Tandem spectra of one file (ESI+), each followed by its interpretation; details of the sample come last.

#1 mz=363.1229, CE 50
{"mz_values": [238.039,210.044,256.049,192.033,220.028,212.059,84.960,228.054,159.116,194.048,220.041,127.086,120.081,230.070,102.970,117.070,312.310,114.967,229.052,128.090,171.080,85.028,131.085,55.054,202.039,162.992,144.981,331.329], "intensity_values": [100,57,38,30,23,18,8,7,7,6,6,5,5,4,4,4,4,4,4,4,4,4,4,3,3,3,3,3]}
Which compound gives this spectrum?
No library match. Formula: undetermined. Fragments with one fitting formula: 127.086 C6H11N2O+, 120.081 C8H10N+.

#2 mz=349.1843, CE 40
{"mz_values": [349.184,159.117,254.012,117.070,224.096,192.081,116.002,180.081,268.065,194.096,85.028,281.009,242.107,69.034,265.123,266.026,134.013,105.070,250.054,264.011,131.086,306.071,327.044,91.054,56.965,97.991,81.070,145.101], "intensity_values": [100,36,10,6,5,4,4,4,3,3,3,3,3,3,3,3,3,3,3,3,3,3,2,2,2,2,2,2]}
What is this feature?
Tentatively heptaethylene glycol, OCCOCCOCCOCCOCCOCCOCCO (C14H30O8, [M+Na]+). This ion alone may not settle the call.
Fragment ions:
- 349.184 C14H30NaO8+ precursor
- 159.117 C12H15+
- 145.101 C11H13+
- 131.086 C10H11+
- 117.070 C9H9+
- 105.070 C8H9+
- 91.054 C7H7+
- 85.028 C4H5O2+
- 81.070 C6H9+
- 69.034 C4H5O+

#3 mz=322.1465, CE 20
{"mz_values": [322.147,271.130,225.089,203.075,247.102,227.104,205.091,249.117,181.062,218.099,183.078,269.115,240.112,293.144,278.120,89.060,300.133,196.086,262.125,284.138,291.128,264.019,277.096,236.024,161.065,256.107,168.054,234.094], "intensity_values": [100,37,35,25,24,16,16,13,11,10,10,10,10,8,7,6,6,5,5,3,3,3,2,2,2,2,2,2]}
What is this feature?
Ion formula probably C17H22NO5+. What was isolated is the M+2 isotope of that ion.

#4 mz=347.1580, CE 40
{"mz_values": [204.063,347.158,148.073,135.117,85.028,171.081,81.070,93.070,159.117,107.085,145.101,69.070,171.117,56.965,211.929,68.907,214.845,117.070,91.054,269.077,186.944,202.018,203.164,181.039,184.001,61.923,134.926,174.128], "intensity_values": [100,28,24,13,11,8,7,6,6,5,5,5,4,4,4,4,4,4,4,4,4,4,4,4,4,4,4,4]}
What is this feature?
Ion formula probably C16H24N2NaO5+.
Fragment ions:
- 347.158 C16H24N2NaO5+ precursor
- 204.063 C9H11NNaO3+
- 171.117 C13H15+
- 171.081 C12H11O+
- 159.117 C12H15+
- 148.073 C7H11NNaO+
- 145.101 C11H13+
- 135.117 C10H15+
- 107.085 C8H11+
- 93.070 C7H9+
- 85.028 C4H5O2+
- 81.070 C6H9+
- 69.070 C5H9+

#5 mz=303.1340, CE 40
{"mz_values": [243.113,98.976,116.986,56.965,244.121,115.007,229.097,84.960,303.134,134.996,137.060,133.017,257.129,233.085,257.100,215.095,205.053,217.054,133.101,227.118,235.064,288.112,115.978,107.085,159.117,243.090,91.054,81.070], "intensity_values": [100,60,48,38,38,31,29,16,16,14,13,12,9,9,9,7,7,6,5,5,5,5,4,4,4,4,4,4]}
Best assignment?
Ion formula probably C16H19N2O4+.

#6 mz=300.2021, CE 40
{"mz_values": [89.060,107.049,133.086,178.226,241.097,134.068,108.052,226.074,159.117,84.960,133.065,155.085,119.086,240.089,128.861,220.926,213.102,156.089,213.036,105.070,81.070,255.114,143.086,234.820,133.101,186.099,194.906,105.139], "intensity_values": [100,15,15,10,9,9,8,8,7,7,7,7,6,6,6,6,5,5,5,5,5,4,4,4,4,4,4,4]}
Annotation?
Tentatively Hexaethylene glycol, OCCOCCOCCOCCOCCOCCO (C12H26O7, [M+NH4]+). Class: Organooxygen compounds.
Fragment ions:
- 143.086 C11H11+
- 133.101 C10H13+
- 133.086 C6H13O3+
- 133.065 C9H9O+
- 119.086 C9H11+
- 107.049 C7H7O+
- 105.070 C8H9+
- 89.060 C4H9O2+
- 81.070 C6H9+
Chance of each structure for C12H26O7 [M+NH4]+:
- 56% Hexaethylene glycol, OCCOCCOCCOCCOCCOCCO
- 44% not listed

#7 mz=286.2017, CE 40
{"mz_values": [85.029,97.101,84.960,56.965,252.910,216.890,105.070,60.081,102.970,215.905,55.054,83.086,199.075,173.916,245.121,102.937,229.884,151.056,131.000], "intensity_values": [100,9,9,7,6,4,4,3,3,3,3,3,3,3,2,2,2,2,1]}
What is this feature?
The ion is C15H28NO4+. This scan alone may not settle the call.
Fragment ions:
- 97.101 C7H13+
- 85.029 C4H5O2+

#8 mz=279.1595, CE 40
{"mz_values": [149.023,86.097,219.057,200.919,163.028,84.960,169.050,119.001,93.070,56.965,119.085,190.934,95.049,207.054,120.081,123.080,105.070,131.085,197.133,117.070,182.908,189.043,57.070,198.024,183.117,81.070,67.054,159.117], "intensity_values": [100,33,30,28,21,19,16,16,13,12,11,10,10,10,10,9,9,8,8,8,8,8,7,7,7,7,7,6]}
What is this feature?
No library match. Formula: undetermined. Fragments with one fitting formula: 169.050 C8H9O4+, 131.085 C10H11+, 120.081 C8H10N+, 117.070 C9H9+, 105.070 C8H9+, 95.049 C6H7O+, 93.070 C7H9+, 86.097 C5H12N+, 81.070 C6H9+, 67.054 C5H7+, 57.070 C4H9+.

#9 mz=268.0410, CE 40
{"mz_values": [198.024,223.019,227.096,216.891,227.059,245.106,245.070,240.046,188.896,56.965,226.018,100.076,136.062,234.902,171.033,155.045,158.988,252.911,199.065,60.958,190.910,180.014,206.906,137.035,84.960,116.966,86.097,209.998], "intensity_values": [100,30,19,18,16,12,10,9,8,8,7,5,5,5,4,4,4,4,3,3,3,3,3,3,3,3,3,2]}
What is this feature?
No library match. Formula: undetermined. Precursor loses CH3NO to 223.019. Fragments with one fitting formula: 100.076 C5H10NO+.

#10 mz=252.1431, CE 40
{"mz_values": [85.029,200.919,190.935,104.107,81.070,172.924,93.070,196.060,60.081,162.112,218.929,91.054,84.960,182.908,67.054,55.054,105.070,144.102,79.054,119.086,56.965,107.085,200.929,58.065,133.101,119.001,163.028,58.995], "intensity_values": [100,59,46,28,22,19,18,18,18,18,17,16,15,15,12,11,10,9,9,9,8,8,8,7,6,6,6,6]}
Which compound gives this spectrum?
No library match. Formula: undetermined. Fragments with one fitting formula: 162.112 C7H16NO3+, 144.102 C7H14NO2+, 119.086 C9H11+, 107.085 C8H11+, 105.070 C8H9+, 104.107 C5H14NO+, 93.070 C7H9+, 91.054 C7H7+, 81.070 C6H9+, 79.054 C6H7+, 67.054 C5H7+, 60.081 C3H10N+, 58.065 C3H8N+, 55.054 C4H7+.

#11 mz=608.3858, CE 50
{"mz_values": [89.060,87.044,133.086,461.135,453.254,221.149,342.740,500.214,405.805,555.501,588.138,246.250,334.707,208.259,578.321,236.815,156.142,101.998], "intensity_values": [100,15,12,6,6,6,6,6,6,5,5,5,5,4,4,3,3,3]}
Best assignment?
[M+NH4]+ of C26H54O14, probably HO-PEG13-OH, OCCOCCOCCOCCOCCOCCOCCOCCOCCOCCOCCOCCOCCO.
Fragment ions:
- 133.086 C6H13O3+
- 89.060 C4H9O2+
- 87.044 C4H7O2+
Chance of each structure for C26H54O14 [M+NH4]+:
- 73% HO-PEG13-OH, OCCOCCOCCOCCOCCOCCOCCOCCOCCOCCOCCOCCOCCO
- 27% not listed

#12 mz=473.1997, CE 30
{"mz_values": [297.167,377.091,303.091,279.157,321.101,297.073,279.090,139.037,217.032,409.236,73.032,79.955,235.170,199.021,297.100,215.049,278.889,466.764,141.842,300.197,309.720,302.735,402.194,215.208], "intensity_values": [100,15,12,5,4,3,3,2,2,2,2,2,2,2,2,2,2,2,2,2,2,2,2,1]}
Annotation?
Ion formula probably C20H34NaO11+.
Fragment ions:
- 297.167 C14H26NaO5+
- 279.157 C14H24NaO4+

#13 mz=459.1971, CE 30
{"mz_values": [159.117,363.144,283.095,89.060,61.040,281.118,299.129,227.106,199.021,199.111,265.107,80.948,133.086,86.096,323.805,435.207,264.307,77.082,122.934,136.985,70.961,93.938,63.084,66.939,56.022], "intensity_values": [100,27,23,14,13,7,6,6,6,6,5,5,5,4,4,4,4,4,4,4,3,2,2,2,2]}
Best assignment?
Ion formula probably C20H31N2O10+.
Fragment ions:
- 363.144 C19H23O7+
- 299.129 C18H19O4+
- 281.118 C18H17O3+
- 265.107 C14H17O5+
- 199.111 C14H15O+
- 159.117 C12H15+
- 133.086 C6H13O3+
- 89.060 C4H9O2+
- 86.096 C5H12N+

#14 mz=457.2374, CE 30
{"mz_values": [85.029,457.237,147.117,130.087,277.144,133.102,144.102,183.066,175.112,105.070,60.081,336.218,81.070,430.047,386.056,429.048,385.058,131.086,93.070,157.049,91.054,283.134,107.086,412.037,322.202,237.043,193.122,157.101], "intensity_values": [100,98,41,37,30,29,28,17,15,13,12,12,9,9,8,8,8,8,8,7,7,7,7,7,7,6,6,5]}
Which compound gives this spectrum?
Ion formula probably C22H37N2O6S+.
Fragment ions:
- 457.237 C22H37N2O6S+ precursor
- 336.218 C19H30NO4+
- 322.202 C18H28NO4+
- 283.134 C10H23N2O5S+
- 277.144 C16H21O4+
- 237.043 C8H13O6S+
- 193.122 C12H17O2+
- 183.066 C9H11O4+
- 175.112 C12H15O+
- 157.101 C12H13+
- 157.049 C7H9O4+
- 147.117 C11H15+
- 144.102 C7H14NO2+
- 133.102 C10H13+
- 131.086 C10H11+
- 130.087 C6H12NO2+
- 107.086 C8H11+
- 105.070 C8H9+
- 93.070 C7H9+
- 91.054 C7H7+
- 85.029 C4H5O2+
- 81.070 C6H9+
- 60.081 C3H10N+

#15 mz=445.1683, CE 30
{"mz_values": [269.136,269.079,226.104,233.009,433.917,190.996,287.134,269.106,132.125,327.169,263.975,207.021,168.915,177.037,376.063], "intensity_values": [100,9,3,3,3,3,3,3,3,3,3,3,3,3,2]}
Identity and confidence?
Ion formula probably C18H30NaO11+.
Fragment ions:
- 269.136 C12H22NaO5+

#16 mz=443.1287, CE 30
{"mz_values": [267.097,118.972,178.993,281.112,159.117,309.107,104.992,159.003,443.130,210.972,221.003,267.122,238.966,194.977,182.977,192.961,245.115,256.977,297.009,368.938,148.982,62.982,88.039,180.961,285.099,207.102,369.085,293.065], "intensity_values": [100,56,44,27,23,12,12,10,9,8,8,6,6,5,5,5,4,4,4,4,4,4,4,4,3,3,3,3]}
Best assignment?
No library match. Formula: undetermined. Precursor loses C6H8O6 to 267.097. Fragments with one fitting formula: 159.117 C12H15+.

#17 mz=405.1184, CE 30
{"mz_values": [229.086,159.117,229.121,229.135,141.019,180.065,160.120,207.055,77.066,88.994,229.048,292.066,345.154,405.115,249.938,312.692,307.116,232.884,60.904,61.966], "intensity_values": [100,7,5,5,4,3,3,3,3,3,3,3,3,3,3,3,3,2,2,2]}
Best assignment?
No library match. Formula: undetermined. Precursor loses C6H8O6 to 229.086. Fragments with one fitting formula: 159.117 C12H15+.

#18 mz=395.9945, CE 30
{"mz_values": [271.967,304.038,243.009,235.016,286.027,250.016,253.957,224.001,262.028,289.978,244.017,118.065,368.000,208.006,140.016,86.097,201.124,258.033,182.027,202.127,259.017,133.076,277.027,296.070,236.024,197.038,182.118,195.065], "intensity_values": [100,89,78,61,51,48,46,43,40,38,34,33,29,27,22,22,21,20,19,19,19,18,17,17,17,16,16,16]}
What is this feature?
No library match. Formula: undetermined. Precursor loses CO to 368.000. Fragments with one fitting formula: 133.076 C8H9N2+, 118.065 C8H8N+, 86.097 C5H12N+.

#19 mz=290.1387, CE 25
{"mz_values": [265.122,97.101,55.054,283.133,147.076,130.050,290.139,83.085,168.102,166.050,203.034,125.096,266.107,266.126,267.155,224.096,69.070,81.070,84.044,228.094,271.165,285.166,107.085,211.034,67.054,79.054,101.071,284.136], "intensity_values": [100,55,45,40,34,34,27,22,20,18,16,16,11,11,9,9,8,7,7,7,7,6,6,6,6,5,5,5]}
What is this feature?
Ion C16H20NO4+, likely [M+H]+ of C16H19NO4; structure open.
Fragment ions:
- 290.139 C16H20NO4+ precursor
- 203.034 C11H7O4+
- 168.102 C9H14NO2+
- 166.050 C8H8NO3+
- 130.050 C5H8NO3+
- 125.096 C8H13O+
- 107.085 C8H11+
- 97.101 C7H13+
- 84.044 C4H6NO+
- 83.085 C6H11+
- 81.070 C6H9+
- 79.054 C6H7+
- 69.070 C5H9+
- 67.054 C5H7+
- 55.054 C4H7+

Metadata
Organism listed for the study: Homo sapiens
Dataset: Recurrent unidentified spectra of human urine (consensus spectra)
